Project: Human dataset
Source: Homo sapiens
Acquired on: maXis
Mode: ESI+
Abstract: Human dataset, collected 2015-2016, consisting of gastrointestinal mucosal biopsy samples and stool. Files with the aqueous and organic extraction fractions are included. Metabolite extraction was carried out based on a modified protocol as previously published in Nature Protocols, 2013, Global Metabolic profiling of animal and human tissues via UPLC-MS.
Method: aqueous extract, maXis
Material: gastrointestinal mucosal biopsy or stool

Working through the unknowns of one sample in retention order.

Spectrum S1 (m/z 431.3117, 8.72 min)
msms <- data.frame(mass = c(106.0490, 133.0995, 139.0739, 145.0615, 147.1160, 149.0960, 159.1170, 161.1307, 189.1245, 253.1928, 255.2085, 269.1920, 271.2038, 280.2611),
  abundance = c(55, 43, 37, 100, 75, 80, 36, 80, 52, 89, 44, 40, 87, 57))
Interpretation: Ion formula probably C27H43O4+. This scan alone may not settle the call.

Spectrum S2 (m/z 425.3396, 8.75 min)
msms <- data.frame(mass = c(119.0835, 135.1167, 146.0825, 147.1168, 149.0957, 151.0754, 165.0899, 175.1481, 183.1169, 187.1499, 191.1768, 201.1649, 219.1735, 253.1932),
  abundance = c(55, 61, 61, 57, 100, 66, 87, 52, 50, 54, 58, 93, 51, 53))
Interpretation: Ion formula probably C29H45O2+.

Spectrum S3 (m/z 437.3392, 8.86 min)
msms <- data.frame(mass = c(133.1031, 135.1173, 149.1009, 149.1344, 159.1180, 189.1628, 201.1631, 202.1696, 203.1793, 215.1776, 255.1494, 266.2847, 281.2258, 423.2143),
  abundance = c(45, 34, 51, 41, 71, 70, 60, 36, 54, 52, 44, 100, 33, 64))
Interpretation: Composition C30H45O2+; not identified further. Some main peaks are unassigned, so the spectrum may be mixed.

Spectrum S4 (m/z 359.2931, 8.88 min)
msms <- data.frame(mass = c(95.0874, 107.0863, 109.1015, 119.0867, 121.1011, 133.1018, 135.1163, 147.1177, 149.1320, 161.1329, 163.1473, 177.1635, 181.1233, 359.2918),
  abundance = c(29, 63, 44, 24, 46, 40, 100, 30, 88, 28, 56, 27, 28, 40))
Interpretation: Tentatively Lithocholic acid, CC(CCC(=O)O)C1CCC2C3CCC4CC(O)CCC4(C)C3CCC12C or a related isomer (C24H40O3, [M+H-H2O]+). Likely class: Steroids and steroid derivatives.
Ranked candidates for C24H40O3 [M+H-H2O]+: Lithocholic acid, CC(CCC(=O)O)C1CCC2C3CCC4CC(O)CCC4(C)C3CCC12C (0.47); CC(CCC(=O)O)C1CCC2C3CCC4CCCC(O)C4(C)C3CCC12C (0.04); CC(CCC1CCC2C3CCC4CC(O)CCC4(C)C3CCC12C)C(=O)O (0.03); other (0.46)
Peaks: m/z 107.0863 C8H11+; m/z 109.1015 C8H13+; m/z 121.1011 C9H13+; m/z 133.1018 C10H13+; m/z 135.1163 C10H15+; m/z 149.1320 C11H17+; m/z 161.1329 C12H17+; m/z 163.1473 C12H19+; m/z 177.1635 C13H21+; m/z 359.2918 C24H39O2+ precursor

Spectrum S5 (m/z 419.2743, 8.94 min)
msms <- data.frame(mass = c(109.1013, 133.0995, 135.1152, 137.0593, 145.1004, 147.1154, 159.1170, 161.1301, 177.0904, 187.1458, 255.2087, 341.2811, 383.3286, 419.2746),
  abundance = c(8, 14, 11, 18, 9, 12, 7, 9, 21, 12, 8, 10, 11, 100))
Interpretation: C23H40NaO5+; most likely C23H40O5 as [M+Na]+. No structure assigned. This scan alone may not settle the call.
Peaks: m/z 109.1013 C8H13+; m/z 137.0593 C8H9O2+; m/z 145.1004 C11H13+; m/z 159.1170 C12H15+; m/z 177.0904 C11H13O2+; m/z 341.2811 C22H38NaO+; m/z 419.2746 C23H40NaO5+ precursor

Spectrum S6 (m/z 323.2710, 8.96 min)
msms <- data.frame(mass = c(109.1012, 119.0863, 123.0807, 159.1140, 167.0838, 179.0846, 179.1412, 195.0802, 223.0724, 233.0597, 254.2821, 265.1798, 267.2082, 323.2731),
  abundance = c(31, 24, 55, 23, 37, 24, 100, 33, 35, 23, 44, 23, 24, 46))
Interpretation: Precursor loses C4H8 to 267.2082. Small ions: 123.0807 C8H11O+, 119.0863 C9H11+, 109.1012 C8H13+. No formula scored well. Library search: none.

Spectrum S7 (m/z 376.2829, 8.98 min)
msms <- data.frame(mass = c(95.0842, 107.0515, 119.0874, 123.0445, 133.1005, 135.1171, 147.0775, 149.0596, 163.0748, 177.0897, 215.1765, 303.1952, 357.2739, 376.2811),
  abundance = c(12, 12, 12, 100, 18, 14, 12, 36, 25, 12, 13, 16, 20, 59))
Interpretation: Formula candidates: C23H38NO3+, score 0.59. Assuming C23H38NO3+: fragments: 303.1952 C19H27O3+, 163.0748 C10H11O2+, 149.0596 C9H9O2+, 135.1171 C10H15+, 133.1005 C10H13+, 123.0445 C7H7O2+. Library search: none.

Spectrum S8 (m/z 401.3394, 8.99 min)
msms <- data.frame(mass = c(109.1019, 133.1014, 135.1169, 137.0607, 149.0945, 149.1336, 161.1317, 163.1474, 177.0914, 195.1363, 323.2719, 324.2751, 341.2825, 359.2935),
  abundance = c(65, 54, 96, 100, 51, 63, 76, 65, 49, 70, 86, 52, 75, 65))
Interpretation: Composition C27H45O2+; not identified further.
Peaks: m/z 109.1019 C8H13+; m/z 133.1014 C10H13+; m/z 135.1169 C10H15+; m/z 161.1317 C12H17+; m/z 163.1474 C12H19+; m/z 177.0914 C11H13O2+; m/z 323.2719 C24H35+; m/z 341.2825 C24H37O+; m/z 359.2935 C24H39O2+

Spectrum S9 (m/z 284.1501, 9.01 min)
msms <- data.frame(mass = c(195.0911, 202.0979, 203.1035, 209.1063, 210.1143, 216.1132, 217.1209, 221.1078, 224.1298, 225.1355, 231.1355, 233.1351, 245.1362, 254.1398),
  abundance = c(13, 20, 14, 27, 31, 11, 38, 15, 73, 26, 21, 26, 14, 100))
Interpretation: Precursor loses CH2O to 254.1398, C2H4O2 to 224.1298. No formula scored well. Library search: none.

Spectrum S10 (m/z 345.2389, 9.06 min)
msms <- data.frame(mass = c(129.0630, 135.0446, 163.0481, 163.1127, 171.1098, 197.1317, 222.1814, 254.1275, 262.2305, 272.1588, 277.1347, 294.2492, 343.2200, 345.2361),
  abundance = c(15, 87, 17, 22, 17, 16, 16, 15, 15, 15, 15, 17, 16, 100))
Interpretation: No formula scored well. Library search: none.

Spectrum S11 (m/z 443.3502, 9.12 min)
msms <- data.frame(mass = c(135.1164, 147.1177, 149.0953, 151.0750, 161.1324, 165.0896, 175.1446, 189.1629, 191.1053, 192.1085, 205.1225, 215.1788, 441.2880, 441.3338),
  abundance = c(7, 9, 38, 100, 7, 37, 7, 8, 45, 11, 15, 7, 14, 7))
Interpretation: C29H47O3+; most likely C29H46O3 as [M+H]+. No structure assigned.
Peaks: m/z 135.1164 C10H15+; m/z 149.0953 C10H13O+; m/z 151.0750 C9H11O2+; m/z 161.1324 C12H17+; m/z 189.1629 C14H21+; m/z 205.1225 C13H17O2+; m/z 215.1788 C16H23+

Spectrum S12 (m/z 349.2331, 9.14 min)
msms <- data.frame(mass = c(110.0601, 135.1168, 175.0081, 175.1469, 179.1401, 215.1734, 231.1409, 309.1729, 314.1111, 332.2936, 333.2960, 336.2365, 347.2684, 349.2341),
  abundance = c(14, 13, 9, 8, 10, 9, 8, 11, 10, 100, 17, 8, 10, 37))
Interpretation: Small ions: 135.1168 C10H15+, 110.0601 C6H8NO+. No formula scored well. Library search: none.

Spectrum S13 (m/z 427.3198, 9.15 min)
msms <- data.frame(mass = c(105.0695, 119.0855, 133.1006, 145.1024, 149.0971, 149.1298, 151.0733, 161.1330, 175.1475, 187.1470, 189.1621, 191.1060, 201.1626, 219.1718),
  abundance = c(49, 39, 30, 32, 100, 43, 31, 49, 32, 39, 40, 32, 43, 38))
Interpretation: Composition C28H43O3+; not identified further.

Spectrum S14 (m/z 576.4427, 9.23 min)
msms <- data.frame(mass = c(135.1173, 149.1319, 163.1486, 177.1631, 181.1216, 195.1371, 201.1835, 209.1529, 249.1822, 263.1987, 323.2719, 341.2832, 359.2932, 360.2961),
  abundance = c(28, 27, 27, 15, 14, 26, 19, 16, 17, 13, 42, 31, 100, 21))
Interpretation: Small ions: 163.1486 C12H19+, 149.1319 C11H17+, 135.1173 C10H15+. No formula scored well. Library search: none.

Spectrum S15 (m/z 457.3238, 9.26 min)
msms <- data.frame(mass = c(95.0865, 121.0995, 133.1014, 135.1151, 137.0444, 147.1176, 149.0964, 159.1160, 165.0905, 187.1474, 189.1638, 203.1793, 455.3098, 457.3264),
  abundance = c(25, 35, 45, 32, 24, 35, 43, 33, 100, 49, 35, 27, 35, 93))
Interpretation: Small ions: 159.1160 C12H15+, 149.0964 C10H13O+, 133.1014 C10H13+. No formula scored well. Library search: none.

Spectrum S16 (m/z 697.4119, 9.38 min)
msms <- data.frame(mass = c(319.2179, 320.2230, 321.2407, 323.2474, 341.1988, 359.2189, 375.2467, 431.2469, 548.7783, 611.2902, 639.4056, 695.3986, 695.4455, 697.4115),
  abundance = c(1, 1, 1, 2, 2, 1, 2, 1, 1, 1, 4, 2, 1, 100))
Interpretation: No formula scored well. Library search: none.

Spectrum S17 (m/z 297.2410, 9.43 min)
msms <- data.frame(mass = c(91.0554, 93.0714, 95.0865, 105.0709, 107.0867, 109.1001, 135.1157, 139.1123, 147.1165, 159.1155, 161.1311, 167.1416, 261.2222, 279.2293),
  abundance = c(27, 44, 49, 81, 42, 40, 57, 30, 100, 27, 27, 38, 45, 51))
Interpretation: Composition C18H33O3+; not identified further. Another ion of the same compound would help confirm this.

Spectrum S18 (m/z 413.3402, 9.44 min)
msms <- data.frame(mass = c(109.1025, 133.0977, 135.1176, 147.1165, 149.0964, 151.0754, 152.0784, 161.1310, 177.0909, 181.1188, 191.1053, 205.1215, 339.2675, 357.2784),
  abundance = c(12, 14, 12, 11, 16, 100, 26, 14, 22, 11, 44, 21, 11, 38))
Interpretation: Ion formula probably C28H45O2+.
Ranked candidates for C28H44O2 [M+H]+: CC(C)=CCCC(C)CCCC(C)=CCCC1(C)CCc2cc(O)c(C)c(C)c2O1 (0.14); 25-hydroxyvitamin D2, C=C1CCC(O)CC1=CC=C1CCCC2(C)C1CCC2C(C)C=CC(C)C(C)(C)O (0.09); CC(=CCCC1(C)CCc2c(C)c(O)cc(C)c2O1)CCC=C(C)CCCC(C)C (0.05); other (0.72)
Peaks: m/z 135.1176 C10H15+; m/z 147.1165 C11H15+; m/z 149.0964 C10H13O+; m/z 151.0754 C9H11O2+; m/z 177.0909 C11H13O2+; m/z 205.1215 C13H17O2+; m/z 339.2675 C24H35O+; m/z 357.2784 C24H37O2+

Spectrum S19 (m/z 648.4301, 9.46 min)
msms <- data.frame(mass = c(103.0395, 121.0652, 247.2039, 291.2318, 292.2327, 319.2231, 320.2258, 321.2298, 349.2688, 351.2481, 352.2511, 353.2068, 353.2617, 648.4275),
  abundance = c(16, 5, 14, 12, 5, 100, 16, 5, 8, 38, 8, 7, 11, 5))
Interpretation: Small ions: 121.0652 C8H9O+, 103.0395 C4H7O3+. No formula scored well. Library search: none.

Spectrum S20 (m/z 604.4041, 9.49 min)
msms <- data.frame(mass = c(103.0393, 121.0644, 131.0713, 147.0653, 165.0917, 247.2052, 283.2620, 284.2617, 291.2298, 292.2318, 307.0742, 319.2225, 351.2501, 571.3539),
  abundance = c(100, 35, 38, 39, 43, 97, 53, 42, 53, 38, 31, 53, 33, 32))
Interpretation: Composition C31H58NO10+; not identified further. This scan alone may not settle the call.

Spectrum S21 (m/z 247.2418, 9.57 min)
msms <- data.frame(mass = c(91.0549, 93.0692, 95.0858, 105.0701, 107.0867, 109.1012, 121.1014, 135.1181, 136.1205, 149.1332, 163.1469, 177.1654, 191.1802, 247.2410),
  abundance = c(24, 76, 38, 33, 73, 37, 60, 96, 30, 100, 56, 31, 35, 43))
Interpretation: Composition C18H31+; not identified further.

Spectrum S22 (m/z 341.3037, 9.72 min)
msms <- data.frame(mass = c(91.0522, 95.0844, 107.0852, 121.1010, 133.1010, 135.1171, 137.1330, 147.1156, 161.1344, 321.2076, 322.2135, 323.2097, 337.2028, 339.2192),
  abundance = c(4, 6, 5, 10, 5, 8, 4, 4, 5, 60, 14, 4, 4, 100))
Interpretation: Small ions: 135.1171 C10H15+, 121.1010 C9H13+, 107.0852 C8H11+. No formula scored well. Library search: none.

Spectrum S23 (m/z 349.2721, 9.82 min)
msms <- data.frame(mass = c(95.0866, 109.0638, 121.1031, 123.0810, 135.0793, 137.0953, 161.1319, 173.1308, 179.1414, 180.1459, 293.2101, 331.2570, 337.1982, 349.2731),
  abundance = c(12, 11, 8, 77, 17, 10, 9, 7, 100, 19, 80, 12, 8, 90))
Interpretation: C22H37O3+; most likely C22H36O3 as [M+H]+. No structure assigned. This scan alone may not settle the call.
Ranked candidates for C22H36O3 [M+H]+: CCCC=Cc1oc(CCCCCCCCCCC(=O)O)c(C)c1C (0.30); other (0.70)
Peaks: m/z 109.0638 C7H9O+; m/z 123.0810 C8H11O+; m/z 135.0793 C9H11O+; m/z 137.0953 C9H13O+; m/z 161.1319 C12H17+; m/z 293.2101 C18H29O3+; m/z 349.2731 C22H37O3+ precursor

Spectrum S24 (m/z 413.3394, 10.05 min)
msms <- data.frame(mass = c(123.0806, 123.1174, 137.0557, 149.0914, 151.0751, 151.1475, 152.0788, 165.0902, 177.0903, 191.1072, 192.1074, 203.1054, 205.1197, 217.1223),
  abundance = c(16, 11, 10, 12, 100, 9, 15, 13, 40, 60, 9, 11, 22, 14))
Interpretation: Ion formula probably C28H45O2+. This scan alone may not settle the call.
Ranked candidates for C28H44O2 [M+H]+: CC(C)=CCCC(C)CCCC(C)=CCCC1(C)CCc2cc(O)c(C)c(C)c2O1 (0.10); CC(C)CCCC(C)C1CCC2C3CCC4=CC(=O)C(=CO)CC4(C)C3CCC12C (0.04); CC(=CCCC1(C)CCc2c(C)c(O)cc(C)c2O1)CCC=C(C)CCCC(C)C (0.03); other (0.83)
Peaks: m/z 123.0806 C8H11O+; m/z 123.1174 C9H15+; m/z 151.0751 C9H11O2+; m/z 151.1475 C11H19+; m/z 165.0902 C10H13O2+; m/z 177.0903 C11H13O2+; m/z 191.1072 C12H15O2+; m/z 203.1054 C13H15O2+; m/z 217.1223 C14H17O2+

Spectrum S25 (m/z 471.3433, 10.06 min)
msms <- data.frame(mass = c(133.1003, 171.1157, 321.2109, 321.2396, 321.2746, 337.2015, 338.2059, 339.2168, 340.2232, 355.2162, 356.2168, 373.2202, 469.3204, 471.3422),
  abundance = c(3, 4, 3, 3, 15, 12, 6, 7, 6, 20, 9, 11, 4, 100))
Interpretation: Ion formula probably C28H48NaO4+. Another ion of the same compound would help confirm this.

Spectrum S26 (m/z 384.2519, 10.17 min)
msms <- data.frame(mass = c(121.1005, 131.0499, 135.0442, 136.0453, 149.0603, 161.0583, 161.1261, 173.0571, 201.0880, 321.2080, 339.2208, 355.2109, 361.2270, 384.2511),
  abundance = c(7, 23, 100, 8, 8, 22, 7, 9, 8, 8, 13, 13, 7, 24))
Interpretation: Likely guineensine, CC(C)CNC(=O)C=CC=CCCCCCCC=Cc1ccc2c(c1)OCO2 or a close isomer (C24H33NO3, [M+H]+). Likely class: Benzodioxoles. This scan alone may not settle the call.
Ranked candidates for C24H33NO3 [M+H]+: guineensine, CC(C)CNC(=O)C=CC=CCCCCCCC=Cc1ccc2c(c1)OCO2 (0.23); CCC(C)NC(=O)C=CC=CCCCCCCC=Cc1ccc2c(c1)OCO2 (0.10); other (0.67)
Peaks: m/z 121.1005 C9H13+; m/z 131.0499 C9H7O+; m/z 135.0442 C8H7O2+; m/z 149.0603 C9H9O2+; m/z 339.2208 C22H29NO2+•; m/z 384.2511 C24H34NO3+ precursor

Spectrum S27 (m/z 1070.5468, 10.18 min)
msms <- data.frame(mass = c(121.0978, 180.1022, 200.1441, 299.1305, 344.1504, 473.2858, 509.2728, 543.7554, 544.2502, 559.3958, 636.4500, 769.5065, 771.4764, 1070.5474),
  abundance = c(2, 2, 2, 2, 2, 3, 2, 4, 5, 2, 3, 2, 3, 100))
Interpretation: Ion formula probably C57H77N9NaO8S+. Another ion of the same compound would help confirm this.
Peaks: m/z 200.1441 C14H18N+; m/z 1070.5474 C57H77N9NaO8S+ precursor

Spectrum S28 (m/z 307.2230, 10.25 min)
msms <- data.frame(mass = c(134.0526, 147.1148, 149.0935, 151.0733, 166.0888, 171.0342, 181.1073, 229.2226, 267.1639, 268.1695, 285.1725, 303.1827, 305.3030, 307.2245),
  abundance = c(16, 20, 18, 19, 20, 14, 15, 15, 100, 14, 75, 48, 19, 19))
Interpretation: No formula scored well. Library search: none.

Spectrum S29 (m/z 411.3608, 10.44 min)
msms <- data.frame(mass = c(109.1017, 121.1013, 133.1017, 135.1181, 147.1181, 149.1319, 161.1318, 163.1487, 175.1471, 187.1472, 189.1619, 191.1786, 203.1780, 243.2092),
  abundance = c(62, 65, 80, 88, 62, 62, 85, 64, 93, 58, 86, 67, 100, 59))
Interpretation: C29H47O+; most likely C29H46O as [M+H]+. No structure assigned.
Ranked candidates for C29H46O [M+H]+: CC1(C)CCC2CCC3(C)C(=CCC4C5(C)CCC(=O)C(C)(C)C5CCC43C)C2C1 (0.26); CC1CCC2(C)CCC3(C)C(=CCC4C5(C)CCC(=O)C(C)C5CCC43C)C2C1C (0.03); other (0.71)
Peaks: m/z 109.1017 C8H13+; m/z 121.1013 C9H13+; m/z 133.1017 C10H13+; m/z 149.1319 C11H17+; m/z 161.1318 C12H17+; m/z 163.1487 C12H19+; m/z 175.1471 C13H19+; m/z 187.1472 C14H19+; m/z 191.1786 C14H23+; m/z 243.2092 C18H27+
